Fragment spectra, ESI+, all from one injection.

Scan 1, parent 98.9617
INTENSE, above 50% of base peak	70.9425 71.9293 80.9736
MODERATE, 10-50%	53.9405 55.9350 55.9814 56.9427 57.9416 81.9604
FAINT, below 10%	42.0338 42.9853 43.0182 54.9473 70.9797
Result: Likely inorganic or metal-containing ion.

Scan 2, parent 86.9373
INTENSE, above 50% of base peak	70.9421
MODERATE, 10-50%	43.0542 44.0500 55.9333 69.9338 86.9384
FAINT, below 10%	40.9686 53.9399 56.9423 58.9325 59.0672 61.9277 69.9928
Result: No confident match or formula.

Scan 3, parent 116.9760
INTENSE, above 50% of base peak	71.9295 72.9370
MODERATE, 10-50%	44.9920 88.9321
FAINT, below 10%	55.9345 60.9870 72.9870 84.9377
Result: Likely inorganic or metal-containing ion.

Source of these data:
Sample origin: Homo sapiens
Mass spectrometer: 6545 Q-TOF LC/MS
Sample: dose: 10 uL injection
Dataset: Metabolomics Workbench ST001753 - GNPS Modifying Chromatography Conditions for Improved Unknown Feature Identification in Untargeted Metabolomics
Keywords: GNPS
